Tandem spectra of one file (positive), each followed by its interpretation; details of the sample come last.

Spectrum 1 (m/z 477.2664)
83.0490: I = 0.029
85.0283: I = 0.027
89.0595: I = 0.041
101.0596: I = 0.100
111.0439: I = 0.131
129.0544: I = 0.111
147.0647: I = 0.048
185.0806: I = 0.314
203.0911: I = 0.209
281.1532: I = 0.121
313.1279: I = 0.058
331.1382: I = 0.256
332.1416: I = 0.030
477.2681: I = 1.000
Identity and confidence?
Ion C21H42NaO10+, likely [M+Na]+ of C21H42O10; structure open. This ion alone may not settle the call. Estimated probability 0.85. RT = 242 s.
Annotated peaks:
  83.0490 C5H7O+
  85.0283 C4H5O2+
  89.0595 C4H9O2+
  101.0596 C5H9O2+
  111.0439 C6H7O2+
  129.0544 C6H9O3+
  147.0647 C6H11O4+
  185.0806 C9H13O4+
  203.0911 C9H15O5+
  477.2681 C21H42NaO10+ (precursor)

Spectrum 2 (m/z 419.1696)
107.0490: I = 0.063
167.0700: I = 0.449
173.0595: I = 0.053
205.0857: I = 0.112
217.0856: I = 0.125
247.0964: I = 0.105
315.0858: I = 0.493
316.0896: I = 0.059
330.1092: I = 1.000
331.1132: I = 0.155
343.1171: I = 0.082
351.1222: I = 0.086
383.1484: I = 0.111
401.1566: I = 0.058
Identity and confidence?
[M+H]+ of C22H26O8; probably syringaresinol, COc1cc(C2OCC3C(c4cc(OC)c(O)c(OC)c4)OCC23)cc(OC)c1O or a near isomer. Estimated probability 0.80. RT = 243 s.
Candidates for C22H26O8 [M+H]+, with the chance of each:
  syringaresinol, COc1cc(C2OCC3C(c4cc(OC)c(O)c(OC)c4)OCC23)cc(OC)c1O: 0.34
  not listed: 0.66
Annotated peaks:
  107.0490 C7H7O+
  167.0700 C9H11O3+
  173.0595 C11H9O2+
  205.0857 C12H13O3+
  217.0856 C13H13O3+
  247.0964 C14H15O4+ (loss of C8H12O4)
  315.0858 C17H15O6+ (loss of C5H12O2)
  330.1092 C18H18O6+•
  343.1171 C19H19O6+ (loss of C3H8O2)
  351.1222 C21H19O5+ (loss of CH8O3)
  383.1484 C22H23O6+ (loss of 2 H2O)

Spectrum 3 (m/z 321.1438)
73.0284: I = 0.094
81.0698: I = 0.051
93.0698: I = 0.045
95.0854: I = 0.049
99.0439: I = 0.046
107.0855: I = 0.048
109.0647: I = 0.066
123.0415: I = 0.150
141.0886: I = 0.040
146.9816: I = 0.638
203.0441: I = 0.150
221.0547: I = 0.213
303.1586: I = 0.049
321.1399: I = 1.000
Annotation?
Small ions: 109.0647 C7H9O+, 107.0855 C8H11+, 99.0439 C5H7O2+, 95.0854 C7H11+, 93.0698 C7H9+, 81.0698 C6H9+, 73.0284 C3H5O2+. RT = 244 s

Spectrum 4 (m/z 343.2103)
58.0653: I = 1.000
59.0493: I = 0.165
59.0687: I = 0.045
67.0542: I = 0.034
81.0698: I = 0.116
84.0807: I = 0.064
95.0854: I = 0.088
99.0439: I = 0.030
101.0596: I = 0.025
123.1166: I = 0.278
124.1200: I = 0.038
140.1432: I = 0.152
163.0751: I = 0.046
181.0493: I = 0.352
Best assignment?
Best ion formula, uncertain: C18H31O6+. A better scan would help confirm this. RT = 244 s

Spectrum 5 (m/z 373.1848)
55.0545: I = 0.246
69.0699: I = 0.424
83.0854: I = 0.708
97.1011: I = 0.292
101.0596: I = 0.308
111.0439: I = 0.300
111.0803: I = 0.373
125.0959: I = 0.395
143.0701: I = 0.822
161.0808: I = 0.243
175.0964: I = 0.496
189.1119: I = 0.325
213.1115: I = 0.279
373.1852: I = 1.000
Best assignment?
Best ion formula, uncertain: C18H29O8+. A better scan would help confirm this. Estimated probability 0.83. RT = 245 s.
Annotated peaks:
  55.0545 C4H7+
  69.0699 C5H9+
  83.0854 C6H11+
  97.1011 C7H13+
  101.0596 C5H9O2+
  111.0439 C6H7O2+
  111.0803 C7H11O+
  125.0959 C8H13O+
  143.0701 C7H11O3+
  161.0808 C7H13O4+
  175.0964 C8H15O4+ (loss of C10H14O4)
  189.1119 C9H17O4+ (loss of C9H12O4)
  213.1115 C11H17O4+ (loss of C7H12O4)
  373.1852 C18H29O8+ (precursor)

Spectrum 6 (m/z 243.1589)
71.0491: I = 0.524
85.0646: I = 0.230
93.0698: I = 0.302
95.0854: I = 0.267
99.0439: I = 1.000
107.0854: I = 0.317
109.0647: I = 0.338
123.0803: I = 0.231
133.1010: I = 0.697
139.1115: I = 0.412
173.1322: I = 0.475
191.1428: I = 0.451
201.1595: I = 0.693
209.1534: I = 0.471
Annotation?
Ion C13H23O4+, likely [M+H]+ of C13H22O4; structure open. Estimated probability 0.79. RT = 245 s.
Annotated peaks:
  71.0491 C4H7O+ (loss of C9H16O3)
  85.0646 C5H9O+ (loss of C8H14O3)
  93.0698 C7H9+ (loss of C6H14O4)
  95.0854 C7H11+ (loss of C6H12O4)
  99.0439 C5H7O2+ (loss of C8H16O2)
  107.0854 C8H11+ (loss of C5H12O4)
  109.0647 C7H9O+ (loss of C6H14O3)
  123.0803 C8H11O+ (loss of C5H12O3)
  133.1010 C10H13+ (loss of C3H10O4)
  139.1115 C9H15O+ (loss of C4H8O3)

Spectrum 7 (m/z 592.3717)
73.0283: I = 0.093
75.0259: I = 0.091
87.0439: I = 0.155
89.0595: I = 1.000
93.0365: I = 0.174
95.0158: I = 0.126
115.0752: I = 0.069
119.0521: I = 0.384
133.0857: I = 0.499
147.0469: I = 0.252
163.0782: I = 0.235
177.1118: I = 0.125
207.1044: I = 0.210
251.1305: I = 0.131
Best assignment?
Small ions: 133.0857 C6H13O3+, 115.0752 C6H11O2+, 89.0595 C4H9O2+, 87.0439 C4H7O2+, 73.0283 C3H5O2+. RT = 245 s

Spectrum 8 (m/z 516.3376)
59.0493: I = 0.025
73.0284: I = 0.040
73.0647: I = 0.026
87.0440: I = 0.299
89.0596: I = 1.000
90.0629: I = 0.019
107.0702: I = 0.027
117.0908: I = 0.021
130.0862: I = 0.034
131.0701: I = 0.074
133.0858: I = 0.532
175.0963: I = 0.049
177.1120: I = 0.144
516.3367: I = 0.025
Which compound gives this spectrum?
Best ion formula, uncertain: C23H50NO11+. Estimated probability 0.67. RT = 245 s.
Candidates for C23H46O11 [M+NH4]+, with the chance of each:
  C=CCOCCOCCOCCOCCOCCOCCOCCOCCOCCOCCO: 0.15
  C=C(C)OCCOCCOCCOCCOCCOCCOCCOCCOCCOCCO (in silico): 0.07
  not listed: 0.78
Annotated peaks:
  87.0440 C4H7O2+
  89.0596 C4H9O2+
  131.0701 C6H11O3+
  133.0858 C6H13O3+
  175.0963 C8H15O4+
  177.1120 C8H17O4+
  516.3367 C23H50NO11+ (precursor)

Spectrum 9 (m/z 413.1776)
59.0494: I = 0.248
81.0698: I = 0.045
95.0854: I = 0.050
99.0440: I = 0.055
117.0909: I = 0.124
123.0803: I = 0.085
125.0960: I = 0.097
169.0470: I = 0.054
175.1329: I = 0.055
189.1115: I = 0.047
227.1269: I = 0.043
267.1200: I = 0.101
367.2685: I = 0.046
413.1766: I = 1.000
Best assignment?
Ion C18H30NaO9+, likely [M+Na]+ of C18H30O9; structure open. Estimated probability 0.81. RT = 246 s.
Annotated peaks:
  59.0494 C3H7O+
  81.0698 C6H9+
  95.0854 C7H11+
  99.0440 C5H7O2+
  117.0909 C6H13O2+
  123.0803 C8H11O+
  125.0960 C8H13O+
  169.0470 C6H10NaO4+
  175.1329 C9H19O3+
  189.1115 C9H17O4+
  227.1269 C12H19O4+ (loss of C6H11NaO5)
  267.1200 C12H20NaO5+ (loss of C6H10O4)
  413.1766 C18H30NaO9+ (precursor)

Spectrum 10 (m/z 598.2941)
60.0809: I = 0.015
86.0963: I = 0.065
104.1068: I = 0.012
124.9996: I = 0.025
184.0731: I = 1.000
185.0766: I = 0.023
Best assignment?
Small ions: 86.0963 C5H12N+. Formula candidates: C26H45N3NaO11+ (100% of fragment height). RT = 246 s

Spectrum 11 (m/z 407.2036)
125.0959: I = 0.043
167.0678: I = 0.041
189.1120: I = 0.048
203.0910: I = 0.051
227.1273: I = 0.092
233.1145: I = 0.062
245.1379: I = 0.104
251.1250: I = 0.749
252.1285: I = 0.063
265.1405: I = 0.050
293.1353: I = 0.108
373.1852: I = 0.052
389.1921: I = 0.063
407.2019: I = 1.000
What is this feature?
Ion C20H32NaO7+, likely [M+Na]+ of C20H32O7; structure open. Estimated probability 0.80. RT = 247 s.
Annotated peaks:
  125.0959 C8H13O+
  167.0678 C7H12NaO3+
  189.1120 C9H17O4+
  203.0910 C9H15O5+
  227.1273 C12H19O4+ (loss of C8H13NaO3)
  233.1145 C12H18NaO3+ (loss of C8H14O4)
  245.1379 C12H21O5+ (loss of C8H11NaO2)
  251.1250 C12H20NaO4+ (loss of C8H12O3)
  265.1405 C13H22NaO4+ (loss of C7H10O3)
  293.1353 C14H22NaO5+ (loss of C6H10O2)
  389.1921 C20H30NaO6+ (loss of H2O)
  407.2019 C20H32NaO7+ (precursor)

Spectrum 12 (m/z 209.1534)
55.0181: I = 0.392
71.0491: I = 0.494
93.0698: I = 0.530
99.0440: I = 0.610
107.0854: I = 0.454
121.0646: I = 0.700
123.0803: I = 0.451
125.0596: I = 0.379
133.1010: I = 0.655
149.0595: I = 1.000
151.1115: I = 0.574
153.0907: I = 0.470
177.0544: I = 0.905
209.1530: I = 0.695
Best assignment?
Ion C13H21O2+, likely [M+H]+ of C13H20O2; structure open. Estimated probability 0.92. RT = 247 s.
Annotated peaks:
  55.0181 C3H3O+ (loss of C10H18O)
  71.0491 C4H7O+ (loss of C9H14O)
  93.0698 C7H9+ (loss of C6H12O2)
  99.0440 C5H7O2+ (loss of C8H14)
  107.0854 C8H11+ (loss of C5H10O2)
  121.0646 C8H9O+ (loss of C5H12O)
  123.0803 C8H11O+ (loss of C5H10O)
  125.0596 C7H9O2+ (loss of C6H12)
  133.1010 C10H13+ (loss of C3H8O2)
  151.1115 C10H15O+ (loss of C3H6O)
  153.0907 C9H13O2+ (loss of C4H8)
  209.1530 C13H21O2+ (precursor)

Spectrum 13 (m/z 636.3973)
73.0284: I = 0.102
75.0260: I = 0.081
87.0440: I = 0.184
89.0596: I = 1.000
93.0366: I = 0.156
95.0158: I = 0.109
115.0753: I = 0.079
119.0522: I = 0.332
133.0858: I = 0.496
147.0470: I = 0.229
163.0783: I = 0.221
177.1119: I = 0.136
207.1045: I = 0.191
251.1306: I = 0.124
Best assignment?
Small ions: 133.0858 C6H13O3+, 115.0753 C6H11O2+, 89.0596 C4H9O2+, 87.0440 C4H7O2+, 73.0284 C3H5O2+. RT = 249 s

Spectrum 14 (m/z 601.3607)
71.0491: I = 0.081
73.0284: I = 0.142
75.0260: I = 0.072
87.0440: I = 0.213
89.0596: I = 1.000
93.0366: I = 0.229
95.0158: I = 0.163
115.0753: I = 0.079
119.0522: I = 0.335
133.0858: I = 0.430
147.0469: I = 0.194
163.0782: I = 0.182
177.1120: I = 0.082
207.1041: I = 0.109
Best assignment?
Small ions: 133.0858 C6H13O3+, 115.0753 C6H11O2+, 89.0596 C4H9O2+, 87.0440 C4H7O2+, 73.0284 C3H5O2+, 71.0491 C4H7O+. Formula candidates: C28H57O11S+ (93% of fragment height). RT = 249 s

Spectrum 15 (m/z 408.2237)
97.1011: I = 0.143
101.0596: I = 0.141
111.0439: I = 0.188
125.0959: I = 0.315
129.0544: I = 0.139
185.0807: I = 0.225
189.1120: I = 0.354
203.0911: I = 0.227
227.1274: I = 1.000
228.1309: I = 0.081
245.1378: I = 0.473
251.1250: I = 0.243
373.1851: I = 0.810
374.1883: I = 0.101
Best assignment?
Best ion formula, uncertain: C18H34NO9+. RT = 249 s.
Annotated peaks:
  97.1011 C7H13+
  101.0596 C5H9O2+
  111.0439 C6H7O2+
  125.0959 C8H13O+
  129.0544 C6H9O3+
  185.0807 C9H13O4+
  189.1120 C9H17O4+
  203.0911 C9H15O5+
  227.1274 C12H19O4+ (loss of C6H15NO5)
  245.1378 C12H21O5+ (loss of C6H13NO4)
  373.1851 C18H29O8+ (loss of H2O + NH3)

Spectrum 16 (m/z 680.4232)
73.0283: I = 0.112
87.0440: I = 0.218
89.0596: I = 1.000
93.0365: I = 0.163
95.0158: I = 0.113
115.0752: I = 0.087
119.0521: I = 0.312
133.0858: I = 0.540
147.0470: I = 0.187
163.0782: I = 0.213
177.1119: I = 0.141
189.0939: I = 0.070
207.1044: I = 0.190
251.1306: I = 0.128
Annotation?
Small ions: 133.0858 C6H13O3+, 115.0752 C6H11O2+, 89.0596 C4H9O2+, 87.0440 C4H7O2+, 73.0283 C3H5O2+. RT = 252 s

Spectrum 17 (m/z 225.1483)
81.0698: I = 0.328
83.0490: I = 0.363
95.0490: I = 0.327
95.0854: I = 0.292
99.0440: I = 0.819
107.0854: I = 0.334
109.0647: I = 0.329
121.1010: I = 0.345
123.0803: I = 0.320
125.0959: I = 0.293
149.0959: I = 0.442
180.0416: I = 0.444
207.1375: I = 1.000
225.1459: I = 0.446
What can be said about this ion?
Ion C13H21O3+, likely [M+H]+ of C13H20O3; structure open. Estimated probability 0.88. RT = 253 s.
Annotated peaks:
  81.0698 C6H9+ (loss of C7H12O3)
  83.0490 C5H7O+ (loss of C8H14O2)
  95.0490 C6H7O+ (loss of C7H14O2)
  95.0854 C7H11+ (loss of C6H10O3)
  99.0440 C5H7O2+ (loss of C8H14O)
  107.0854 C8H11+ (loss of C5H10O3)
  109.0647 C7H9O+ (loss of C6H12O2)
  121.1010 C9H13+ (loss of C4H8O3)
  123.0803 C8H11O+ (loss of C5H10O2)
  125.0959 C8H13O+ (loss of C5H8O2)
  149.0959 C10H13O+ (loss of C3H8O2)
  207.1375 C13H19O2+ (loss of H2O)
  225.1459 C13H21O3+ (precursor)

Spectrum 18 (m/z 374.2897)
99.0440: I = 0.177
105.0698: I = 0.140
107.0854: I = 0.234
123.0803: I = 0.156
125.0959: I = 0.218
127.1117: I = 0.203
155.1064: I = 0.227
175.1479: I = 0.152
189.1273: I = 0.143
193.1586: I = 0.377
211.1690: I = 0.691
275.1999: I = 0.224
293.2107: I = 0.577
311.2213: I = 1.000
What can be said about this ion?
Best ion formula, uncertain: C20H40NO5+. A better scan would help confirm this. Estimated probability 0.88. RT = 254 s.
Annotated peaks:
  99.0440 C5H7O2+
  105.0698 C8H9+
  107.0854 C8H11+
  123.0803 C8H11O+
  125.0959 C8H13O+
  127.1117 C8H15O+
  155.1064 C9H15O2+
  175.1479 C13H19+ (loss of C7H21NO5)
  189.1273 C13H17O+ (loss of C7H23NO4)
  193.1586 C13H21O+ (loss of C7H19NO4)
  211.1690 C13H23O2+ (loss of C7H17NO3)
  275.1999 C18H27O2+ (loss of C2H13NO3)
  293.2107 C18H29O3+ (loss of C2H11NO2)
  311.2213 C18H31O4+ (loss of C2H9NO)

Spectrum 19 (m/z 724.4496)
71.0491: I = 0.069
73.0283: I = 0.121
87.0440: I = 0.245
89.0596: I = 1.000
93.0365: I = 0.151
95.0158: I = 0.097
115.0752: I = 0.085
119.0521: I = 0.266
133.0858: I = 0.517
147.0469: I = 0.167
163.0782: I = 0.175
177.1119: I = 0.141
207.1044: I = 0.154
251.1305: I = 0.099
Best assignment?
Small ions: 133.0858 C6H13O3+, 115.0752 C6H11O2+, 89.0596 C4H9O2+, 87.0440 C4H7O2+, 73.0283 C3H5O2+, 71.0491 C4H7O+. RT = 255 s

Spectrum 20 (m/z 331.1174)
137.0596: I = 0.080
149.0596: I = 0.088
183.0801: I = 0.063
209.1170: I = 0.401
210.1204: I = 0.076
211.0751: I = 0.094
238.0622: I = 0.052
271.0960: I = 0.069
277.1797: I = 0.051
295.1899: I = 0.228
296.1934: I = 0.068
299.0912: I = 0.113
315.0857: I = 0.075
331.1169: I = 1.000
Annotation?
Ion C18H19O6+, likely [M+H]+ of C18H18O6; structure open. Estimated probability 0.84. RT = 255 s.
Annotated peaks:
  137.0596 C8H9O2+ (loss of C10H10O4)
  149.0596 C9H9O2+ (loss of C9H10O4)
  183.0801 C13H11O+ (loss of C5H8O5)
  211.0751 C14H11O2+ (loss of C4H8O4)
  238.0622 C15H10O3+•
  271.0960 C16H15O4+ (loss of C2H4O2)
  299.0912 C17H15O5+ (loss of CH4O)
  315.0857 C17H15O6+ (loss of CH4)
  331.1169 C18H19O6+ (precursor)

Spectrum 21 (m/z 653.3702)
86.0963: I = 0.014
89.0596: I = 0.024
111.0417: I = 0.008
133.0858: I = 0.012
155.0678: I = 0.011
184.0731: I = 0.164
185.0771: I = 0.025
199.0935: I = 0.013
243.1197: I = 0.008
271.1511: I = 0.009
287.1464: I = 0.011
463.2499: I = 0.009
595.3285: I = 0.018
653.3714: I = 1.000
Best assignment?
Small ions: 133.0858 C6H13O3+, 89.0596 C4H9O2+, 86.0963 C5H12N+. RT = 256 s

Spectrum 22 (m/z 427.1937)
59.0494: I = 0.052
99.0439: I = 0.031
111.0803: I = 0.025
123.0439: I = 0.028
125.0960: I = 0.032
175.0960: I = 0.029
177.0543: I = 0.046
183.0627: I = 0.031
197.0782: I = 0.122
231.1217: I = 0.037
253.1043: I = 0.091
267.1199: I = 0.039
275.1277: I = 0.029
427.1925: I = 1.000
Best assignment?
Best ion formula, uncertain: C19H32NaO9+. RT = 257 s.
Annotated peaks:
  59.0494 C3H7O+
  99.0439 C5H7O2+
  111.0803 C7H11O+
  123.0439 C7H7O2+
  125.0960 C8H13O+
  175.0960 C8H15O4+
  177.0543 C10H9O3+
  183.0627 C7H12NaO4+
  197.0782 C8H14NaO4+
  231.1217 C11H19O5+ (loss of C8H13NaO4)
  253.1043 C11H18NaO5+ (loss of C8H14O4)
  267.1199 C12H20NaO5+ (loss of C7H12O4)
  275.1277 C16H19O4+ (loss of C3H13NaO5)
  427.1925 C19H32NaO9+ (precursor)

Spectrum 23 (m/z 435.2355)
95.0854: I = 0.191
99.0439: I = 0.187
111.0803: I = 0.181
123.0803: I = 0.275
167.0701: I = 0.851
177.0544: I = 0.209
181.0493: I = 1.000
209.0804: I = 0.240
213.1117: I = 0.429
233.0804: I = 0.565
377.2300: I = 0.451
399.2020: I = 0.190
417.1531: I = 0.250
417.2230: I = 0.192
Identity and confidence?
Small ions: 123.0803 C8H11O+, 111.0803 C7H11O+, 99.0439 C5H7O2+, 95.0854 C7H11+. Formula candidates: C22H36NaO7+ (87% of fragment height). RT = 257 s

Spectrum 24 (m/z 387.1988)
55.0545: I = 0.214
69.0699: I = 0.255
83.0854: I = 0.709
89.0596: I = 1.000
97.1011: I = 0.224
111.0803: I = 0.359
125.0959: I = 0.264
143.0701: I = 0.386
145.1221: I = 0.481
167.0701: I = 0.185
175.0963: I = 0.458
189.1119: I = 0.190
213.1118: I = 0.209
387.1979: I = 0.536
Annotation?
Best ion formula, uncertain: C17H32NaO8+. This ion alone may not settle the call. Estimated probability 0.53. RT = 257 s.
Annotated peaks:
  55.0545 C4H7+
  69.0699 C5H9+
  83.0854 C6H11+
  89.0596 C4H9O2+
  97.1011 C7H13+
  111.0803 C7H11O+
  125.0959 C8H13O+
  143.0701 C7H11O3+
  145.1221 C8H17O2+
  167.0701 C9H11O3+
  175.0963 C8H15O4+
  189.1119 C9H17O4+ (loss of C8H15NaO4)
  213.1118 C11H17O4+ (loss of C6H15NaO4)
  387.1979 C17H32NaO8+ (precursor)

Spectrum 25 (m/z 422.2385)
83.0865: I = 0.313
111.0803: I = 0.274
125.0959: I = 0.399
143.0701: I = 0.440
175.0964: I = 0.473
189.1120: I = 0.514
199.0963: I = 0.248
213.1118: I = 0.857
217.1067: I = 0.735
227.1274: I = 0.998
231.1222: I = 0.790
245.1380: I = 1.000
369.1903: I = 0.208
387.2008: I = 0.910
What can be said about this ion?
Best ion formula, uncertain: C19H36NO9+. RT = 258 s.
Annotated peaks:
  111.0803 C7H11O+
  125.0959 C8H13O+
  143.0701 C7H11O3+
  175.0964 C8H15O4+
  189.1120 C9H17O4+
  199.0963 C10H15O4+
  213.1118 C11H17O4+
  217.1067 C10H17O5+
  227.1274 C12H19O4+ (loss of C7H17NO5)
  231.1222 C11H19O5+ (loss of C8H17NO4)
  245.1380 C12H21O5+ (loss of C7H15NO4)
  369.1903 C19H29O7+ (loss of 2 H2O + NH3)
  387.2008 C19H31O8+ (loss of H2O + NH3)

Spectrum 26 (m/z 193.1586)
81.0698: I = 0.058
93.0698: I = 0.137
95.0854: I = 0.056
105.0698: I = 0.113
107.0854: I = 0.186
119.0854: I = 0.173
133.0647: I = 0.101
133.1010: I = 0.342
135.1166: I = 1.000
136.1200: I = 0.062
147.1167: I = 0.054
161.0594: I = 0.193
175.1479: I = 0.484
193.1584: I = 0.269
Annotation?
Ion C13H21O+, likely [M+H]+ of C13H20O; structure open. Estimated probability 0.80. RT = 258 s.
Candidates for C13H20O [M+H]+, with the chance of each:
  Ionone, CC(=O)C=CC1C(C)=CCCC1(C)C: 0.05
  1-(3-methyl-6-prop-1-en-2-ylcyclohex-2-en-1-yl)propan-2-one, C=C(C)C1CCC(C)=CC1CC(C)=O: 0.05
  pseudoionone, CC(=O)C=CC=C(C)CCC=C(C)C: 0.04
  not listed: 0.86
Annotated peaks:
  81.0698 C6H9+ (loss of C7H12O)
  93.0698 C7H9+ (loss of C6H12O)
  95.0854 C7H11+ (loss of C6H10O)
  105.0698 C8H9+ (loss of C5H12O)
  107.0854 C8H11+ (loss of C5H10O)
  119.0854 C9H11+ (loss of C4H10O)
  133.1010 C10H13+ (loss of C3H8O)
  135.1166 C10H15+ (loss of C3H6O)
  147.1167 C11H15+ (loss of C2H6O)
  175.1479 C13H19+ (loss of H2O)
  193.1584 C13H21O+ (precursor)

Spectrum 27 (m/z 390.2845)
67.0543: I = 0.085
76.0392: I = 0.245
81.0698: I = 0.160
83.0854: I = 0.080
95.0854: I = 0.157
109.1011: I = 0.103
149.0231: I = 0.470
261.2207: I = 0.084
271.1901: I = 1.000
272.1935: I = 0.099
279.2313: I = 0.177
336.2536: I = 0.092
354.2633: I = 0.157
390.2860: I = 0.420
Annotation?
Ion C20H40NO6+, likely [M+H]+ of C20H39NO6; structure open. A better scan would help confirm this. Estimated probability 0.83. RT = 259 s.
Candidates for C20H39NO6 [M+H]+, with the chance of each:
  O=C(O)CNC(=O)CCCCCCCC(O)C(O)CCCCCCCCO (in silico): 0.10
  not listed: 0.90
Annotated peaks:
  67.0543 C5H7+
  76.0392 C2H6NO2+
  81.0698 C6H9+
  83.0854 C6H11+
  95.0854 C7H11+
  109.1011 C8H13+
  149.0231 C8H5O3+
  261.2207 C18H29O+ (loss of C2H11NO5)
  271.1901 C15H27O4+ (loss of C5H13NO2)
  279.2313 C18H31O2+ (loss of C2H9NO4)
  336.2536 C20H34NO3+ (loss of 3 H2O)
  354.2633 C20H36NO4+ (loss of 2 H2O)
  390.2860 C20H40NO6+ (precursor)

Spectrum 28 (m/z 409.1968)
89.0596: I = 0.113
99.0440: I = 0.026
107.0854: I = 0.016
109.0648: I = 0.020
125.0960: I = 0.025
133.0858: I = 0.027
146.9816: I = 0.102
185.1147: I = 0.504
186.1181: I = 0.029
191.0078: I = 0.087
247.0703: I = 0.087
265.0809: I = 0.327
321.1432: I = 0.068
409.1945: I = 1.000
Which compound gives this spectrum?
[M+Na]+ of C16H35O8P; a weak lead is bis[2-(2-butoxyethoxy)ethyl] hydrogen phosphate, CCCCOCCOCCOP(=O)(O)OCCOCCOCCCC or something close to it. Estimated probability 0.50. RT = 259 s.
Candidates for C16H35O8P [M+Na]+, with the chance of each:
  bis[2-(2-butoxyethoxy)ethyl] hydrogen phosphate, CCCCOCCOCCOP(=O)(O)OCCOCCOCCCC: 0.38
  bis(2-hexylperoxyethyl) hydrogen phosphate, CCCCCCOOCCOP(=O)(O)OCCOOCCCCCC: 0.04
  not listed: 0.58
Annotated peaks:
  89.0596 C4H9O2+
  99.0440 C5H7O2+
  125.0960 C8H13O+
  133.0858 C6H13O3+
  146.9816 C2H5NaO4P+
  185.1147 C8H18NaO3+
  191.0078 C4H9NaO5P+
  247.0703 C8H17NaO5P+ (loss of C8H18O3)
  265.0809 C8H19NaO6P+ (loss of C8H16O2)
  321.1432 C12H27NaO6P+ (loss of C4H8O2)
  409.1945 C16H35NaO8P+ (precursor)

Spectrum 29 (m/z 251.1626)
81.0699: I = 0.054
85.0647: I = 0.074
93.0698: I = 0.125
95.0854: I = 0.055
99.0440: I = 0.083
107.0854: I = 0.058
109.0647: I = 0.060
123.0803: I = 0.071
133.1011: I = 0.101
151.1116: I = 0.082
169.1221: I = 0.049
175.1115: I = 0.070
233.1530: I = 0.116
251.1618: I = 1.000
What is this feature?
Losses from the precursor: H2O to 233.1530. Small ions: 169.1221 C10H17O2+, 151.1116 C10H15O+, 133.1011 C10H13+, 123.0803 C8H11O+, 109.0647 C7H9O+, 107.0854 C8H11+, 99.0440 C5H7O2+, 95.0854 C7H11+, 93.0698 C7H9+, 85.0647 C5H9O+, 81.0699 C6H9+. RT = 259 s

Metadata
Mass spectrometer: Q Exactive
Run type: pooled QC
Method: C18 positive ESI Q Exactive Plus
Data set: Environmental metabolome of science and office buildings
Tags: built environment
